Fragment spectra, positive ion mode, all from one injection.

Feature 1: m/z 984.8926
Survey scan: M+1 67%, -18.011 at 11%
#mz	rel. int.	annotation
713.6457	43
685.6143	100
603.5358	37
575.5045	60
121.1016	20	C9H13+
109.1018	20	C8H13+
97.1019	17	C7H13+
95.0863	53	C7H11+
93.0706	23	C7H9+
88.1129	32
83.0863	26	C6H11+
81.0707	59	C6H9+
79.0551	23	C6H7+
69.0708	43	C5H9+
Assignment: Composition C63H118NO6+; not identified further. RT 11.6 min. Collision energy 40.

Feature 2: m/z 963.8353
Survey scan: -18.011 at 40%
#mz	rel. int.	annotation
963.8361	100	C61H112NaO6+ (precursor)
681.5797	4
107.0877	4
102.1284	10
97.1019	4	C7H13+
95.0862	9	C7H11+
88.1128	3
85.1020	3	C6H13+
83.0863	6	C6H11+
81.0708	9	C6H9+
79.0551	3	C6H7+
74.0973	6
69.0708	8	C5H9+
67.0552	9	C5H7+
Assignment: Best ion formula, uncertain: C61H112NaO6+. RT 11.6 min. Collision energy 40.

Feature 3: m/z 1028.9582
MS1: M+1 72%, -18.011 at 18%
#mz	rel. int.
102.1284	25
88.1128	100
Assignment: Best ion formula, uncertain: C66H126NO6+. RT 11.6 min. Collision energy 40.

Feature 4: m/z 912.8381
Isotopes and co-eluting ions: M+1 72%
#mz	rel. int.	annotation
655.5670	77
627.5360	85
565.5563	100
121.1016	17	C9H13+
95.0863	38	C7H11+
93.0706	34	C7H9+
91.0550	30	C7H7+
85.1020	48	C6H13+
83.0863	19	C6H11+
81.0707	47	C6H9+
79.0551	33	C6H7+
71.0864	73	C5H11+
69.0707	25	C5H9+
67.0551	45	C5H7+
Assignment: Best ion formula, uncertain: C59H110NO5+. RT 11.6 min. Collision energy 40.

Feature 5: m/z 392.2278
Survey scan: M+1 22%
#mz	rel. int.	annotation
113.0602	100	C6H9O2+
69.0344	11	C4H5O+
Assignment: [M+NH4]+ of C18H30O8; a weak lead is C=C(C)C(=O)OCCOCCOCCOCCOCCOC(=O)C(=C)C or something close to it. RT 11.7 min. Collision energy 40.
Candidates for C18H30O8 [M+NH4]+, with the chance of each: C=C(C)C(=O)OCCOCCOCCOCCOCCOC(=O)C(=C)C 37% | something else 63%

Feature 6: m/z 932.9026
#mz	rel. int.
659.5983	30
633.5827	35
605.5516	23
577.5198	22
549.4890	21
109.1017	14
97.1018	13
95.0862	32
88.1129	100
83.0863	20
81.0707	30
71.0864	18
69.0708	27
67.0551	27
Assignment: Fragments with one fitting formula: 109.1017 C8H13+, 97.1018 C7H13+, 95.0862 C7H11+, 88.1129 C5H14N+, 83.0863 C6H11+, 81.0707 C6H9+, 71.0864 C5H11+, 69.0708 C5H9+, 67.0551 C5H7+. The spectrum may be mixed. RT 11.6 min. Collision energy 40.

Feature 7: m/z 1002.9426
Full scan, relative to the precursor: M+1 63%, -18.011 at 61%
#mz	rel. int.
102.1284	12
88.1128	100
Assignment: Best ion formula, uncertain: C64H124NO6+. RT 11.6 min. Collision energy 40.

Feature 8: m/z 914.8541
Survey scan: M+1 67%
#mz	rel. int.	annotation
641.5892	24	C43H77O3+
631.5673	21
615.5724	28
591.5719	34
565.5563	40
563.5409	42
537.5262	21	C35H69O3+
95.0863	29	C7H11+
93.0706	21	C7H9+
85.1020	60	C6H13+
81.0707	34	C6H9+
71.0864	100	C5H11+
69.0708	26	C5H9+
67.0551	33	C5H7+
Assignment: C59H112NO5+; most likely C59H108O5 as [M+NH4]+. No structure assigned. RT 11.7 min. Collision energy 40.

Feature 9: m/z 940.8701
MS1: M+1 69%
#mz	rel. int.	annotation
641.5873	29
591.5725	50
589.5564	21
563.5410	35
95.0863	28	C7H11+
93.0706	19	C7H9+
91.0550	25	C7H7+
85.1020	69	C6H13+
83.0864	25	C6H11+
81.0708	32	C6H9+
79.0551	19	C6H7+
71.0864	100	C5H11+
69.0708	35	C5H9+
67.0551	30	C5H7+
Assignment: Best ion formula, uncertain: C61H114NO5+. RT 11.7 min. Collision energy 40.

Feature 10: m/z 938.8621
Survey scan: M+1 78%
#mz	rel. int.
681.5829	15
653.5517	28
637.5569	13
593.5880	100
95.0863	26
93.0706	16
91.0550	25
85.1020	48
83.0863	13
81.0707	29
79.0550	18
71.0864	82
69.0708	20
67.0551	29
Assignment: Fragments with one fitting formula: 95.0863 C7H11+, 93.0706 C7H9+, 91.0550 C7H7+, 85.1020 C6H13+, 83.0863 C6H11+, 81.0707 C6H9+, 79.0550 C6H7+, 71.0864 C5H11+, 69.0708 C5H9+, 67.0551 C5H7+. RT 11.6 min. Collision energy 40.

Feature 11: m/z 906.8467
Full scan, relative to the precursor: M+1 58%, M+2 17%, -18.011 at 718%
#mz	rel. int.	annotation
633.5823	100
607.5653	41
605.5510	92
579.5344	35
551.5042	30
523.4727	35
95.0862	65	C7H11+
88.1128	82
85.1020	30	C6H13+
83.0863	34	C6H11+
81.0707	54	C6H9+
71.0864	54	C5H11+
69.0707	47	C5H9+
67.0551	46	C5H7+
Assignment: Composition C57H112NO6+; not identified further. Class: Glycerolipids. RT 11.6 min. Collision energy 40.

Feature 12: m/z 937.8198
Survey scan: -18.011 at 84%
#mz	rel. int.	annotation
937.8220	100	C59H110NaO6+ (precursor)
681.5833	3	C43H78NaO4+
121.1021	3	C9H13+
109.1020	3	C8H13+
102.1287	3
97.1022	4	C7H13+
95.0863	11	C7H11+
85.1020	4	C6H13+
83.0864	6	C6H11+
81.0708	10	C6H9+
79.0553	3	C6H7+
71.0863	6	C5H11+
69.0709	9	C5H9+
67.0552	8	C5H7+
Assignment: Best ion formula, uncertain: C59H110NaO6+. RT 11.6 min. Collision energy 40.

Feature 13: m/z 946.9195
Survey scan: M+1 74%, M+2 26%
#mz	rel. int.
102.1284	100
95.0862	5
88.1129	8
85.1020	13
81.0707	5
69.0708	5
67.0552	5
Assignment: Fragments with one fitting formula: 102.1284 C6H16N+, 88.1129 C5H14N+, 85.1020 C6H13+. RT 11.6 min. Collision energy 40.

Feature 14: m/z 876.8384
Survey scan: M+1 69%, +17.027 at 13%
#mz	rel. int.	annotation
603.5460	56
591.5327	17
589.5571	30	C39H73O3+
577.5297	100
563.5435	19	C37H71O3+
109.1016	20	C8H13+
97.1018	44	C7H13+
95.0862	49	C7H11+
85.1020	28	C6H13+
83.0863	69	C6H11+
81.0707	51	C6H9+
71.0864	54	C5H11+
69.0707	95	C5H9+
67.0551	42	C5H7+
Assignment: Composition C56H110NO5+; not identified further. Class: Glycerolipids. RT 11.6 min. Collision energy 40.

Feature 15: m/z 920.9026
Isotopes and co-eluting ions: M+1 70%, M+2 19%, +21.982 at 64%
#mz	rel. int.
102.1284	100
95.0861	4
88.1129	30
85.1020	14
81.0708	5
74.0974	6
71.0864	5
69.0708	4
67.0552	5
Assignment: Fragments with one fitting formula: 102.1284 C6H16N+, 88.1129 C5H14N+, 85.1020 C6H13+, 74.0974 C4H12N+. RT 11.6 min. Collision energy 40.

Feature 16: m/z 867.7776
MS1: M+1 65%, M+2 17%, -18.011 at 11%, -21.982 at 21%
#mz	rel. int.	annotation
867.7797	100	C55H104NaO5+ (precursor)
838.0235	2
585.5097	3
301.7850	13
216.9570	2
95.0867	3	C7H11+
85.1023	5	C6H13+
83.0865	2	C6H11+
71.0866	9	C5H11+
69.0708	3	C5H9+
67.0550	2	C5H7+
Assignment: Best ion formula, uncertain: C55H104NaO5+. This scan alone may not settle the call. RT 11.6 min. Collision energy 40.

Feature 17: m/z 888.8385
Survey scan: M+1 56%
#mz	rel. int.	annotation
631.5666	51
615.5726	32
605.5522	38	C39H73O4+
603.5356	100
591.5716	32
565.5567	65
95.0863	50	C7H11+
93.0707	27	C7H9+
85.1020	51	C6H13+
83.0864	38	C6H11+
81.0708	56	C6H9+
71.0864	88	C5H11+
69.0708	54	C5H9+
67.0551	49	C5H7+
Assignment: Best ion formula, uncertain: C57H110NO5+. RT 11.7 min. Collision energy 40.

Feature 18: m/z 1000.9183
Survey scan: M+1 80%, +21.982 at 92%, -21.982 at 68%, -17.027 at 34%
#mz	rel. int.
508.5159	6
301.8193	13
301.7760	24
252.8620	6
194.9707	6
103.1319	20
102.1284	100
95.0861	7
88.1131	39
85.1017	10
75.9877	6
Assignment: Best ion formula, uncertain: C64H120NO6+. What was isolated is the M+2 isotope of that ion. RT 11.7 min. Collision energy 40.

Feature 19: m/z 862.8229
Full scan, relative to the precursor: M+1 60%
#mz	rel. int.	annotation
591.5724	69
589.5565	55
565.5556	33
563.5416	74	C37H71O3+
537.5269	19	C35H69O3+
535.5090	14
97.1019	20	C7H13+
95.0862	19	C7H11+
85.1020	66	C6H13+
83.0863	24	C6H11+
81.0708	25	C6H9+
71.0864	100	C5H11+
69.0707	40	C5H9+
67.0551	22	C5H7+
Assignment: Best ion formula, uncertain: C55H108NO5+. RT 11.6 min. Collision energy 40.

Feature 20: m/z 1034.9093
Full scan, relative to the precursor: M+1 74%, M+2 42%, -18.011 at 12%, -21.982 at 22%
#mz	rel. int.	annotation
735.6290	31
687.6287	31
131.0858	31	C10H11+
121.1016	37	C9H13+
109.1018	33	C8H13+
107.0861	34	C8H11+
105.0705	43	C8H9+
95.0862	94	C7H11+
93.0706	69	C7H9+
91.0550	81	C7H7+
88.1128	53
83.0863	38	C6H11+
81.0707	100	C6H9+
79.0550	74	C6H7+
Assignment: Best ion formula, uncertain: C67H120NO6+. RT 11.6 min. Collision energy 40.

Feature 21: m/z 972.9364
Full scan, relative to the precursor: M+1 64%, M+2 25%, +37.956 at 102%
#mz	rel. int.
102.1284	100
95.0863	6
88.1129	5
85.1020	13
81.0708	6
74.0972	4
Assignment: Fragments with one fitting formula: 102.1284 C6H16N+, 95.0863 C7H11+, 88.1129 C5H14N+, 85.1020 C6H13+, 81.0708 C6H9+. RT 11.6 min. Collision energy 40.

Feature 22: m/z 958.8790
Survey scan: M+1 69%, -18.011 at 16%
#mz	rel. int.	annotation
687.6293	49
659.5983	100
631.5672	24
603.5359	31
575.5040	36
549.4881	25
109.1018	24	C8H13+
97.1019	26	C7H13+
95.0862	63	C7H11+
93.0706	23	C7H9+
83.0863	40	C6H11+
81.0707	65	C6H9+
69.0708	60	C5H9+
67.0551	58	C5H7+
Assignment: Composition C61H116NO6+; not identified further. Class: Glycerolipids. RT 11.6 min. Collision energy 40.

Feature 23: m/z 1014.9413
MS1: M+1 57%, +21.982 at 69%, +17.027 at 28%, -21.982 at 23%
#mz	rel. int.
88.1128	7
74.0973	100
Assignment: Fragments with one fitting formula: 88.1128 C5H14N+, 74.0973 C4H12N+. RT 11.6 min. Collision energy 40.

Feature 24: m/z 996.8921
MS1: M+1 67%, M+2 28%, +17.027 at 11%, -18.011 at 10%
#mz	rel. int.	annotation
725.6448	22
699.6324	26	C46H83O4+
697.6144	83
121.1017	30	C9H13+
109.1018	31	C8H13+
107.0862	22	C8H11+
102.1284	84
97.1019	24	C7H13+
95.0863	95	C7H11+
93.0707	49	C7H9+
83.0864	44	C6H11+
81.0708	100	C6H9+
79.0551	43	C6H7+
69.0708	56	C5H9+
Assignment: Best ion formula, uncertain: C64H118NO6+. RT 11.6 min. Collision energy 40.

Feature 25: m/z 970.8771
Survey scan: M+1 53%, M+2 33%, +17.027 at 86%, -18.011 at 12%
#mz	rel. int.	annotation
699.6291	34
673.6146	42
671.6008	47	C44H79O4+
633.5826	31
121.1015	34	C9H13+
109.1018	38	C8H13+
95.0863	93	C7H11+
93.0707	49	C7H9+
91.0550	31	C7H7+
83.0864	44	C6H11+
81.0707	100	C6H9+
79.0552	41	C6H7+
74.0973	74
69.0708	56	C5H9+
Assignment: Best ion formula, uncertain: C62H116NO6+. RT 11.6 min. Collision energy 40.

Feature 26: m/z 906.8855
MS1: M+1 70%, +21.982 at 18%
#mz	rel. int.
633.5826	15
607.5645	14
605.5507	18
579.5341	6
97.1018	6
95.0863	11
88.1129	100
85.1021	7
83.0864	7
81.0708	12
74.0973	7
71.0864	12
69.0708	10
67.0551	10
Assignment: Fragments with one fitting formula: 97.1018 C7H13+, 95.0863 C7H11+, 88.1129 C5H14N+, 85.1021 C6H13+, 83.0864 C6H11+, 81.0708 C6H9+, 74.0973 C4H12N+, 71.0864 C5H11+, 69.0708 C5H9+, 67.0551 C5H7+. RT 11.6 min. Collision energy 40.

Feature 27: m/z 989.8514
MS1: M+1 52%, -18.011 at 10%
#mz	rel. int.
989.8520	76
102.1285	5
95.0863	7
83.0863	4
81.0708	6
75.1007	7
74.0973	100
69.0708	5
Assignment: Best ion formula, uncertain: C63H114NaO6+. Much of the strong signal is not assigned to this ion. RT 11.7 min. Collision energy 40.

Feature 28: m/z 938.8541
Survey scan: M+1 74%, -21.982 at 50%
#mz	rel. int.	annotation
681.5822	32
655.5682	33	C43H75O4+
653.5506	59
593.5876	25
591.5718	100
95.0862	40	C7H11+
93.0706	35	C7H9+
91.0549	39	C7H7+
85.1020	58	C6H13+
81.0707	50	C6H9+
79.0551	34	C6H7+
71.0864	93	C5H11+
69.0707	33	C5H9+
67.0551	45	C5H7+
Assignment: Best ion formula, uncertain: C61H112NO5+. RT 11.6 min. Collision energy 40.

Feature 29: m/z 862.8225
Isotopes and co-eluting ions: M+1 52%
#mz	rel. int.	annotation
605.5513	48
589.5584	48	C39H73O3+
577.5200	100
565.5568	51
563.5422	29	C37H71O3+
109.1020	21	C8H13+
97.1021	23	C7H13+
95.0862	52	C7H11+
85.1020	52	C6H13+
83.0863	38	C6H11+
81.0708	40	C6H9+
71.0864	99	C5H11+
69.0708	46	C5H9+
67.0552	41	C5H7+
Assignment: Composition C55H108NO5+; not identified further. RT 11.7 min. Collision energy 40.

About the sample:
Sample origin: Homo sapiens
MS platform: Thermo Q Exactive HF hybrid Orbitrap
Treatment: mock infection (DMEM only)
Time: 4 days
Strain: A549
Material: A549 cells
Title: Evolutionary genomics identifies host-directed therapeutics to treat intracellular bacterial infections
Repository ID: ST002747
